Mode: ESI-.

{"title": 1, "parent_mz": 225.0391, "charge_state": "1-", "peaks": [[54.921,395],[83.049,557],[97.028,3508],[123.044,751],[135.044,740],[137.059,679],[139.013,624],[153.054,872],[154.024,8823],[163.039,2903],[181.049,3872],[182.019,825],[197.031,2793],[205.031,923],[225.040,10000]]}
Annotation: Tentative composition C10H9O6-. The spectrum may be mixed. Retention 2.1 min. Energy setting: 30.
Annotated peaks: 225.040 = C10H9O6- precursor; 181.049 = C9H9O4- loss of CO2; 163.039 = C9H7O3- loss of CH2O3; 153.054 = C8H9O3- loss of C2O3; 137.059 = C8H9O2- loss of C2O4; 135.044 = C8H7O2- loss of C2H2O4; 123.044 = C7H7O2- loss of C3H2O4; 97.028 = C5H5O2- loss of C5H4O4

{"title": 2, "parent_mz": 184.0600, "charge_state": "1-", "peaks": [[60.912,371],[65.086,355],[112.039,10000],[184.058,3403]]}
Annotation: Tentative composition C8H10NO4-. This ion alone may not settle the call. Retention 2.1 min. Energy setting: 30.
Annotated peaks: 184.058 = C8H10NO4- precursor; 112.039 = C5H6NO2- loss of C3H4O2

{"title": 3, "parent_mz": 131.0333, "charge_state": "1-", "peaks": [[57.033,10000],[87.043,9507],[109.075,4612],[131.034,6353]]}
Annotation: Tentative composition C5H7O4-. Retention 2.2 min. Energy setting: 30.
Annotated peaks: 131.034 = C5H7O4- precursor; 87.043 = C4H7O2- loss of CO2; 57.033 = C3H5O- loss of C2H2O3

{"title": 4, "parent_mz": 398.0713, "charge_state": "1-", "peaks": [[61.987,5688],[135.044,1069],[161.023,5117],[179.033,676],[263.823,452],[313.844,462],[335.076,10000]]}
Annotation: Candidate ion formulas, none certain: C16H16NO11- 0.81. Under C16H16NO11-: fragments: 179.033 C9H7O4-, 161.023 C9H5O3-, 135.044 C8H7O2-. Retention 2.2 min. Energy setting: 30.

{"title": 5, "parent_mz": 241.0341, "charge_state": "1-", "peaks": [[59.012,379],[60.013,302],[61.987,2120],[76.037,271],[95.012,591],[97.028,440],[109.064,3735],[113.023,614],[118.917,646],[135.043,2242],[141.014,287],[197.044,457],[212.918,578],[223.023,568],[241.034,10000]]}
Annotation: Mass differences fit H2O to 223.023, CO2 to 197.044. By mass alone: 59.012 C2H3O2-. Retention 2.3 min. Energy setting: 30.

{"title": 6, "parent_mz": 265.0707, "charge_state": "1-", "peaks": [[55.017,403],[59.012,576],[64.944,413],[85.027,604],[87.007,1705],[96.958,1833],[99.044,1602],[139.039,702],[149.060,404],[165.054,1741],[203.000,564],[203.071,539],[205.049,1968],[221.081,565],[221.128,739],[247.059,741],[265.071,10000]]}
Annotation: Tentative composition C13H13O6-. Retention 2.4 min. Energy setting: 30.
Annotated peaks: 265.071 = C13H13O6- precursor; 247.059 = C13H11O5- loss of H2O; 221.081 = C12H13O4- loss of CO2; 205.049 = C11H9O4- loss of C2H4O2; 203.071 = C12H11O3- loss of CH2O3; 165.054 = C9H9O3- loss of C4H4O3; 149.060 = C9H9O2- loss of C4H4O4; 139.039 = C7H7O3- loss of C6H6O3; 99.044 = C5H7O2- loss of C8H6O4; 87.007 = C3H3O3- loss of C10H10O3; 85.027 = C4H5O2- loss of C9H8O4; 59.012 = C2H3O2-; 55.017 = C3H3O-

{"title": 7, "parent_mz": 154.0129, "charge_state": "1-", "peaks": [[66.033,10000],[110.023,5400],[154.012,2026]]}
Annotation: Tentative composition C6H4NO4-. Retention 2.9 min. Energy setting: 30.
Candidates for C6H5NO4 [M-H]-, with the chance of each: Citrazinic acid, O=C(O)c1cc(O)[nH]c(=O)c1: 41%; other: 59%
Annotated peaks: 154.012 = C6H4NO4- precursor; 110.023 = C5H4NO2- loss of CO2; 66.033 = C4H4N- loss of C2O4

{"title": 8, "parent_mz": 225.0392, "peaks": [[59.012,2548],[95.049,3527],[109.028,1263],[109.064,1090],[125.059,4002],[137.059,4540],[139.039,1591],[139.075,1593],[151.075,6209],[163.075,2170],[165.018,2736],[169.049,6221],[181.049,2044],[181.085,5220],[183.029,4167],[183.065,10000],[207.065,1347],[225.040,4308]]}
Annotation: Tentative composition C10H9O6-. The spectrum may be mixed. Retention 3.0 min. Energy setting: 30.
Annotated peaks: 225.040 = C10H9O6- precursor; 183.029 = C8H7O5- loss of C2H2O; 181.049 = C9H9O4- loss of CO2; 169.049 = C8H9O4- loss of C2O2; 165.018 = C8H5O4- loss of C2H4O2; 139.039 = C7H7O3- loss of C3H2O3; 137.059 = C8H9O2- loss of C2O4; 125.059 = C7H9O2- loss of C3O4; 109.064 = C7H9O- loss of C3O5; 109.028 = C6H5O2- loss of C4H4O4; 95.049 = C6H7O- loss of C4H2O5; 59.012 = C2H3O2- loss of C8H6O4

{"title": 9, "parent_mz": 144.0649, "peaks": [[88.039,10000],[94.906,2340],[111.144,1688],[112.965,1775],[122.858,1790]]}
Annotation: By mass alone: 88.039 C3H6NO2-. Candidate ion formulas, none certain: C6H10NO3- 0.49. Retention 3.1 min. Energy setting: 30.

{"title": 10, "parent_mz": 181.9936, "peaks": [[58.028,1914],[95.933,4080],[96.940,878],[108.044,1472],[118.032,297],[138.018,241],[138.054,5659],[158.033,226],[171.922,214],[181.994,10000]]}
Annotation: Tentative composition C4H8NO3S2-. Retention 3.2 min. Energy setting: 30.

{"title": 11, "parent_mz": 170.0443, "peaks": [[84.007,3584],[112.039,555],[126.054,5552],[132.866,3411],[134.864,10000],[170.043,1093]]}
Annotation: Tentative composition C7H8NO4-. This ion alone may not settle the call. Much of the strong signal is not assigned to this ion. Retention 3.5 min. Energy setting: 30.

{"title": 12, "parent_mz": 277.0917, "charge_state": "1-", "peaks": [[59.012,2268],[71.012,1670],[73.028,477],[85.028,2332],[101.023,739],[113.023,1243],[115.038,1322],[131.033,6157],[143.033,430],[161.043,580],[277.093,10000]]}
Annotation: Mass differences fit C6H10O4 to 131.033, C6H10O5 to 115.038. Candidate ion formulas, none certain: C11H17O8- 0.89. If right, neutral C11H18O8, [M-H]-. Under C11H17O8-: main product ions: 161.043 C6H9O5-, 143.033 C6H7O4-, 131.033 C5H7O4-, 115.038 C5H7O3-, 113.023 C5H5O3-, 101.023 C4H5O3-, 85.028 C4H5O2-, 73.028 C3H5O2-, 71.012 C3H3O2-, 59.012 C2H3O2-. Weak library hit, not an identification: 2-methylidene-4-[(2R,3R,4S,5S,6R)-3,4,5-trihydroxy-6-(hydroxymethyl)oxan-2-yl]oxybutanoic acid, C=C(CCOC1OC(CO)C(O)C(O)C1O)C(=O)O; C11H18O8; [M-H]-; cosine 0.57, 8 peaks. Retention 3.6 min. Energy setting: 30.

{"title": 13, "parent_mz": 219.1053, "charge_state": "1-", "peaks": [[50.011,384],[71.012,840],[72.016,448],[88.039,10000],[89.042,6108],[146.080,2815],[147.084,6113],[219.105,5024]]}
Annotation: [M-H]- of C9H17NO5, probably pantothenic acid, CC(C)(CO)C(O)C(=O)NCCC(=O)O. The selected precursor is its M+1 isotope peak. Retention 3.6 min. Energy setting: 30.

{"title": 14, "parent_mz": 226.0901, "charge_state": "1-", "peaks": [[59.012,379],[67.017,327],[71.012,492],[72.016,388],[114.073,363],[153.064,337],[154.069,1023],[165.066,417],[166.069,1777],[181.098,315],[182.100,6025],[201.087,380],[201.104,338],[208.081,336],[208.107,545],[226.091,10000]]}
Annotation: Ion formula C10H13N2O4-; adduct and structure open. The selected precursor is its M+1 isotope peak. Retention 3.9 min. Energy setting: 30.

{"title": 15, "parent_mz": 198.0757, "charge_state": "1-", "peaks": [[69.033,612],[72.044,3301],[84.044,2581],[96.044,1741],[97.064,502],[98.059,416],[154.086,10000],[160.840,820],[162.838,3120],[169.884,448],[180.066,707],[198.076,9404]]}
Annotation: Tentative composition C9H12NO4-. Retention 4.0 min. Energy setting: 30.
Annotated peaks: 198.076 = C9H12NO4- precursor; 180.066 = C9H10NO3- loss of H2O; 154.086 = C8H12NO2- loss of CO2; 98.059 = C5H8NO- loss of C4H4O3; 97.064 = C6H9O- loss of C3H3NO3; 96.044 = C5H6NO- loss of C4H6O3; 84.044 = C4H6NO- loss of C5H6O3; 72.044 = C3H6NO- loss of C6H6O3; 69.033 = C4H5O- loss of C5H7NO3

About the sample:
Organism or sample type: Homo sapiens
Acquired on: Thermo Q Exactive Plus Orbitrap
Study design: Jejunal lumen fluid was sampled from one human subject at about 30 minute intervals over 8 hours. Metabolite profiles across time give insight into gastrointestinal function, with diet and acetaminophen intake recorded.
Run details: method: HILIC, negative mode; time: time point 13; material: jejunum lumen supernatant; factor: Time point 13
Dataset: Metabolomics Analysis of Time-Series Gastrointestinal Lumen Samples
